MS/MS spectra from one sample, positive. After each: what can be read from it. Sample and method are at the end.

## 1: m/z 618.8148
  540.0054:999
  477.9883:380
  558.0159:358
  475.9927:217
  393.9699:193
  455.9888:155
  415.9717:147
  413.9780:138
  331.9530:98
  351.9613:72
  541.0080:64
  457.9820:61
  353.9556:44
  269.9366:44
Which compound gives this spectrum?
Likely inorganic or metal-containing ion. RT = 204 s

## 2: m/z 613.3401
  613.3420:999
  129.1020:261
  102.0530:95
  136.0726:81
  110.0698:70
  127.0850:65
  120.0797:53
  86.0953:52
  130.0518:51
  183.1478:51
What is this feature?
Small ions: 129.1020 C6H13N2O+, 120.0797 C8H10N+. Possible markers: 120.0797 (phenylalanine immonium). Formula: undetermined. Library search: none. RT = 204 s

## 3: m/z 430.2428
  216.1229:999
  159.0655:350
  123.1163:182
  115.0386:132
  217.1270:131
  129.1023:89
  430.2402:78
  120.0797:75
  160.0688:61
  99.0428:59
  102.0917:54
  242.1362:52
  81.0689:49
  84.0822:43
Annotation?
Small ions: 129.1023 C6H13N2O+, 123.1163 C9H15+, 120.0797 C8H10N+, 115.0386 C5H7O3+, 102.0917 C5H12NO+. Formula: undetermined. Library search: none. RT = 205 s

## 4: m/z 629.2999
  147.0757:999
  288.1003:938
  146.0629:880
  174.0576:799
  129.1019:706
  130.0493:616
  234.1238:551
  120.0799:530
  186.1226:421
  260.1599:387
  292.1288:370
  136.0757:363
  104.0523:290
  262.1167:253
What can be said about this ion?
Small ions: 147.0757 C5H11N2O3+, 136.0757 C8H10NO+, 130.0493 C5H8NO3+, 129.1019 C6H13N2O+, 120.0799 C8H10N+. Possible markers: 136.0757 (tyrosine immonium), 120.0799 (phenylalanine immonium). Formula: undetermined. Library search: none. RT = 213 s

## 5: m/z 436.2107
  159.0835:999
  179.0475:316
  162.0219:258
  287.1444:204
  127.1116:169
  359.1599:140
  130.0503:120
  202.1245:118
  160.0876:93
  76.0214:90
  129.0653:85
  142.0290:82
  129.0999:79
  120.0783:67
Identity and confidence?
Ion formula probably C18H34N3O7S+. RT = 214 s.
Peak assignments: 287.1444: C16H21N3S+• | 202.1245: C10H20NOS+ | 162.0219: C5H8NO3S+ | 159.0835: C8H15OS+ | 130.0503: C5H8NO3+ | 129.0653: C5H9N2O2+ | 127.1116: C8H15O+ | 76.0214: C2H6NS+

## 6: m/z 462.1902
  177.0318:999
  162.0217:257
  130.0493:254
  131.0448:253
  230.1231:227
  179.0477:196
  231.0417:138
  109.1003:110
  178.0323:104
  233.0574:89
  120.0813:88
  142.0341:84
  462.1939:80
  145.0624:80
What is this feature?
Ion C19H32N3O8S+, likely [M+H]+ of C19H31N3O8S; structure open. Class: Carboxylic acids and derivatives. RT = 217 s.
Peak assignments: 462.1939: C19H32N3O8S+ (precursor) | 177.0318: C5H9N2O3S+ | 162.0217: C5H8NO3S+ | 142.0341: C2H8NO6+ | 131.0448: C4H7N2O3+ | 130.0493: C5H8NO3+ | 109.1003: C8H13+

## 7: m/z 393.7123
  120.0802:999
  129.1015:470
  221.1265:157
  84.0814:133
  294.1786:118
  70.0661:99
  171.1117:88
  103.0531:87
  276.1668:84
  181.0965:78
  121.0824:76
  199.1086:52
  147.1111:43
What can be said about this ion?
Small ions: 120.0802 C8H10N+, 103.0531 C8H7+. Possible markers: 120.0802 (phenylalanine immonium). Formula: undetermined. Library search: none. RT = 230 s

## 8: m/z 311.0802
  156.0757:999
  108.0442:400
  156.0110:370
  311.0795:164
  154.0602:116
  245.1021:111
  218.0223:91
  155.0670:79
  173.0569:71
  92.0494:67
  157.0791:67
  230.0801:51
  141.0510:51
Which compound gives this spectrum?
[M+H]+ of C12H14N4O4S, probably Sulfadimethoxine, COc1cc(NS(=O)(=O)c2ccc(N)cc2)nc(OC)n1. Class: Benzene and substituted derivatives. RT = 233 s.
Ranked candidates for C12H14N4O4S [M+H]+: Sulfadimethoxine, COc1cc(NS(=O)(=O)c2ccc(N)cc2)nc(OC)n1, p=0.79 | sulphamoprine, COc1cc(OC)nc(NS(=O)(=O)c2ccc(N)cc2)n1, p=0.09 | Sulfadoxine, COc1ncnc(NS(=O)(=O)c2ccc(N)cc2)c1OC, p=0.05 | other, p=0.07
Peak assignments: 311.0795: C12H15N4O4S+ (precursor) | 245.1021: C12H13N4O2+ (H2O2S lost) | 218.0223: C6H8N3O4S+ (*S(=O)(=O)Nc1cc(OC)nc(OC)n1) | 156.0757: C6H10N3O2+ (*Nc1cc(OC)nc(OC)n1) | 156.0110: C6H6NO2S+ (*S(=O)(=O)c1ccc(N)cc1) | 154.0602: C6H8N3O2+ (*Nc1cc(OC)nc(OC)n1) | 108.0442: C6H6NO+ | 92.0494: C6H6N+ (*c1ccc(N)cc1)

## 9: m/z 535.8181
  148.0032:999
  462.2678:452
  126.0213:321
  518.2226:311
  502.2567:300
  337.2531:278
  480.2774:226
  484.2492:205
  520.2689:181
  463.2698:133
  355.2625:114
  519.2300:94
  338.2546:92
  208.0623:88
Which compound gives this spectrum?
Formula: undetermined. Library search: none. RT = 237 s

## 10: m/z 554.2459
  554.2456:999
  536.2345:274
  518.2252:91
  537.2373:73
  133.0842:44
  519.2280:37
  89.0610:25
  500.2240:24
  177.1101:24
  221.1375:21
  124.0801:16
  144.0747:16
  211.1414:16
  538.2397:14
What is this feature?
Losses from the precursor: H2O to 536.2345, 2 H2O to 518.2252. Formula: undetermined. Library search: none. RT = 239 s

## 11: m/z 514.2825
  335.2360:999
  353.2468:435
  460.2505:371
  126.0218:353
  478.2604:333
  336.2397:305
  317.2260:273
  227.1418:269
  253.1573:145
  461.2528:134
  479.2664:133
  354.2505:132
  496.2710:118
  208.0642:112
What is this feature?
[M+H]+ of C26H43NO7S, probably 7-oxo-taurodeoxycholate, CC(CCC(=O)NCCS(=O)(=O)O)C1CCC2C3C(=O)CC4CC(O)CCC4(C)C3CC(O)C12C. RT = 246 s.
Ranked candidates for C26H43NO7S [M+H]+: 7-oxo-taurodeoxycholate, CC(CCC(=O)NCCS(=O)(=O)O)C1CCC2C3C(=O)CC4CC(O)CCC4(C)C3CC(O)C12C, p=0.70 | other, p=0.30
Peak assignments: 496.2710: C26H42NO6S+ (H2O lost) | 478.2604: C26H40NO5S+ (2 H2O lost) | 460.2505: C26H38NO4S+ (3 H2O lost) | 353.2468: C24H33O2+ | 335.2360: C24H31O+ | 317.2260: C24H29+ | 253.1573: C18H21O+ | 227.1418: C16H19O+ | 126.0218: C2H8NO3S+

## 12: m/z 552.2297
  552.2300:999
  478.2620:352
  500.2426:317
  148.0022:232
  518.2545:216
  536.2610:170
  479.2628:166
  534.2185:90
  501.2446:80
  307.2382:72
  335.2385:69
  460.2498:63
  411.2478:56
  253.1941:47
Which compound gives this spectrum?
Losses from the precursor: H2O to 534.2185. Formula: undetermined. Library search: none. RT = 247 s

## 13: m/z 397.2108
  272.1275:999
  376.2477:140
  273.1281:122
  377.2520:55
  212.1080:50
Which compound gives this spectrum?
Ion formula probably C23H29N2O4+. This scan alone may not settle the call. RT = 284 s.
Peak assignments: 272.1275: C16H18NO3+

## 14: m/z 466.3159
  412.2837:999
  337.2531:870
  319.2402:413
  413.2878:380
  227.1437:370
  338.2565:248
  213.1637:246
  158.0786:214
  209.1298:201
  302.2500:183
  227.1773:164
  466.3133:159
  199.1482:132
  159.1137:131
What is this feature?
Composition C26H44NO6+; not identified further. This scan alone may not settle the call. RT = 286 s

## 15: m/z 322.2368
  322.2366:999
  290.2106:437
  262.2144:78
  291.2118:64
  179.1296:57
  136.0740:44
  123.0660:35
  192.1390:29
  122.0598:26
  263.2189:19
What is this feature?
[M+H]+ of C19H31NO3; a weak lead is methyl 12-(5-hydroxy-6-methyl-2-pyridinyl)dodecanoate, COC(=O)CCCCCCCCCCCc1ccc(O)c(C)n1 or something close to it. RT = 287 s.
Ranked candidates for C19H31NO3 [M+H]+: methyl 12-(5-hydroxy-6-methyl-2-pyridinyl)dodecanoate, COC(=O)CCCCCCCCCCCc1ccc(O)c(C)n1, p=0.27 | other, p=0.73
Peak assignments: 322.2366: C19H32NO3+ (precursor) | 290.2106: C18H28NO2+ (CH4O lost) | 262.2144: C17H28NO+ (C2H4O2 lost) | 179.1296: C11H17NO+• | 122.0598: C7H8NO+

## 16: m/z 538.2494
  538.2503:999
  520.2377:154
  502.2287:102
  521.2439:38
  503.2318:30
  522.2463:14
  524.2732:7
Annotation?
Losses from the precursor: H2O to 520.2377, 2 H2O to 502.2287. Formula: undetermined. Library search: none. RT = 295 s

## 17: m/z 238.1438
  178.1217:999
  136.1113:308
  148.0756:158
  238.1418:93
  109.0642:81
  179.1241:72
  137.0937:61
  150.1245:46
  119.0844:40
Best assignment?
Ion C13H20NO3+, likely [M+H]+ of C13H19NO3; structure open. RT = 300 s.
Peak assignments: 238.1418: C13H20NO3+ (precursor) | 178.1217: C11H16NO+ (C2H4O2 lost) | 148.0756: C9H10NO+ (C4H10O2 lost) | 136.1113: C9H14N+ | 119.0844: C9H11+ | 109.0642: C7H9O+

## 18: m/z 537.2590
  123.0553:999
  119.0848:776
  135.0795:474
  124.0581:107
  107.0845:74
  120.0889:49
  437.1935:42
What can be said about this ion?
Small ions: 123.0553 C6H7N2O+, 119.0848 C9H11+, 107.0845 C8H11+. Tentative formulas, best first: C30H37N2O7+ 0.45. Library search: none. RT = 348 s

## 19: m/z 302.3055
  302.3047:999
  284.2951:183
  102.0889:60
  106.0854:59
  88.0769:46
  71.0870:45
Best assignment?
Composition C18H40NO2+; not identified further. RT = 354 s.
Ranked candidates: stearic acid, CCCCCCCCCCCCCCCCCC(=O)O as [M+NH4]+, p=0.30 | 2,2'-(Tetradecylimino)diethanol, CCCCCCCCCCCCCCN(CCO)CCO as [M+H]+, p=0.07 | other, p=0.63
Peak assignments: 302.3047: C18H40NO2+ (precursor) | 284.2951: C18H38NO+ (H2O lost) | 106.0854: C4H12NO2+

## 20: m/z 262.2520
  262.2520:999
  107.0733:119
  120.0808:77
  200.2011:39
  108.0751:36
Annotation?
Ion formula probably C18H32N+. RT = 371 s.
Ranked candidates for C18H31N [M+H]+: 2-dodecyl-4-methylpyridine, CCCCCCCCCCCCc1cc(C)ccn1, p=0.06 | CCCCCCCCCCCCc1ccc(C)nc1 (in silico), p=0.04 | 2-dodecyl-3-methylpyridine, CCCCCCCCCCCCc1ncccc1C, p=0.03 | 2-dodecyl-6-methylpyridine, CCCCCCCCCCCCc1cccc(C)n1 (in silico), p=0.03 | other, p=0.84
Peak assignments: 262.2520: C18H32N+ (precursor) | 120.0808: C8H10N+ | 107.0733: C7H9N+•

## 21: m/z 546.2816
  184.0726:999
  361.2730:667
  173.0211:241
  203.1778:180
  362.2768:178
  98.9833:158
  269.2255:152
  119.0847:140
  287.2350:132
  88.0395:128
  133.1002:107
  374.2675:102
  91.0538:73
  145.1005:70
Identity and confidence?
A weak lead: LPS 20:4, C26H44NO9P, [M+H]+. RT = 373 s.
Peak assignments: 374.2675: C23H36NO3+ | 361.2730: C23H37O3+ | 287.2350: C20H31O+ | 269.2255: C20H29+ | 203.1778: C15H23+ | 184.0726: C5H15NO4P+ | 173.0211: C3H10O6P+ | 145.1005: C11H13+ | 133.1002: C10H13+ | 119.0847: C9H11+ | 98.9833: H4O4P+ | 91.0538: C7H7+ | 88.0395: C3H6NO2+

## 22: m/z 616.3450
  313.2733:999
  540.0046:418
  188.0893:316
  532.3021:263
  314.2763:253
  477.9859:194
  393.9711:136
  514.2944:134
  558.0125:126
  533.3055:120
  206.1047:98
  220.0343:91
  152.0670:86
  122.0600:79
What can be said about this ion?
Composition C27H55NO12P+; not identified further. This scan alone may not settle the call. RT = 378 s

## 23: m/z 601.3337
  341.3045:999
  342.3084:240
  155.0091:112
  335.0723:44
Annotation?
Likely the lipid LPI 18:0 (C27H53O12P, [M+H]+). RT = 417 s.
Peak assignments: 341.3045: C21H41O3+ | 335.0723: C9H20O11P+ | 155.0091: C3H8O5P+

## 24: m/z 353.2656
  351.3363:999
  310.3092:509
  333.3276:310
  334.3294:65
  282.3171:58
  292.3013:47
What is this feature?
Composition C19H38NaO4+; not identified further. Another ion of the same compound would help confirm this. Much of the strong signal is not assigned to this ion. RT = 420 s

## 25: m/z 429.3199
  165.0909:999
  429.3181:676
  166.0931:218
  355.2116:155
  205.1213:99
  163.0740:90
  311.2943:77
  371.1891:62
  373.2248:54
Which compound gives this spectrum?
Ion formula probably C24H45O6+. This scan alone may not settle the call. RT = 443 s.
Peak assignments: 429.3181: C24H45O6+ (precursor) | 311.2943: C20H39O2+ | 205.1213: C13H17O2+ | 165.0909: C10H13O2+ | 163.0740: C10H11O2+

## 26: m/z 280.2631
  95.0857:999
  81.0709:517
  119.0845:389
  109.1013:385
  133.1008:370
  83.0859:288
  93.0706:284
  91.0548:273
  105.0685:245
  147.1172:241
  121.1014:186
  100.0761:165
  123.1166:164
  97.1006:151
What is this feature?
A weak lead: FA 18:2 amide, C18H33NO, [M+H]+. RT = 449 s.
Peak assignments: 147.1172: C11H15+ | 133.1008: C10H13+ | 123.1166: C9H15+ | 121.1014: C9H13+ | 119.0845: C9H11+ | 109.1013: C8H13+ | 100.0761: C5H10NO+ | 97.1006: C7H13+ | 95.0857: C7H11+ | 91.0548: C7H7+ | 83.0859: C6H11+

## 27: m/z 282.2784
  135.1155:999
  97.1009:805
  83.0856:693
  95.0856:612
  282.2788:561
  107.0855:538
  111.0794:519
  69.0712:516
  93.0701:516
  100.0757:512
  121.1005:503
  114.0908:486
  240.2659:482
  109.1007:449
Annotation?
A weak lead: FA 18:1 amide, C18H35NO, [M+H]+. RT = 479 s.
Peak assignments: 282.2788: C18H36NO+ (precursor) | 135.1155: C10H15+ | 121.1005: C9H13+ | 114.0908: C6H12NO+ | 111.0794: C7H11O+ | 109.1007: C8H13+ | 107.0855: C8H11+ | 100.0757: C5H10NO+ | 97.1009: C7H13+ | 95.0856: C7H11+ | 93.0701: C7H9+ | 83.0856: C6H11+

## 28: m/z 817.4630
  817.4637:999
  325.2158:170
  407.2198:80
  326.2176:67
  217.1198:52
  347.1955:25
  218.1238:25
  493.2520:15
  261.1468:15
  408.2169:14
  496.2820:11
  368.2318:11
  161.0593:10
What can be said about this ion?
Ion C50H66NaO8+, likely [M+Na]+ of C50H66O8; structure open. This scan alone may not settle the call. RT = 493 s.
Ranked candidates for C50H66O8 [M+Na]+: CC(C)(C)c1cc(C(C)(CC(=O)OCCOC(=O)CC(C)(c2ccc(O)c(C(C)(C)C)c2)c2ccc(O)c(C(C)(C)C)c2)c2ccc(O)c(C(C)(C)C)c2)ccc1O, p=0.37 | CC(C)(C)c1cc(O)ccc1C(C)(CC(=O)OCCOC(=O)CC(C)(c1ccc(O)cc1C(C)(C)C)c1ccc(O)cc1C(C)(C)C)c1ccc(O)cc1C(C)(C)C, p=0.05 | other, p=0.58
Peak assignments: 817.4637: C50H66NaO8+ (precursor) | 493.2520: C28H38NaO6+ | 407.2198: C26H31O4+ | 347.1955: C22H28NaO2+ | 325.2158: C22H29O2+ | 261.1468: C16H21O3+ | 217.1198: C12H18NaO2+ | 161.0593: C10H9O2+

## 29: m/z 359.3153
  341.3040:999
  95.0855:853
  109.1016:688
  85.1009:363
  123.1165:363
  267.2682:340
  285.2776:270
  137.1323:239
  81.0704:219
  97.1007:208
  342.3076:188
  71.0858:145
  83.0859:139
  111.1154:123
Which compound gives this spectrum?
Likely the lipid MG 18:0 (C21H42O4, [M+H]+). RT = 517 s.
Peak assignments: 341.3040: C21H41O3+ (H2O lost) | 285.2776: C18H37O2+ (C3H6O2 lost) | 267.2682: C18H35O+ (C3H8O3 lost) | 137.1323: C10H17+ | 123.1165: C9H15+ | 111.1154: C8H15+ | 109.1016: C8H13+ | 97.1007: C7H13+ | 95.0855: C7H11+ | 85.1009: C6H13+ | 83.0859: C6H11+ | 81.0704: C6H9+ | 71.0858: C5H11+

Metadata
Species: Mus musculus
MS platform: impact
Run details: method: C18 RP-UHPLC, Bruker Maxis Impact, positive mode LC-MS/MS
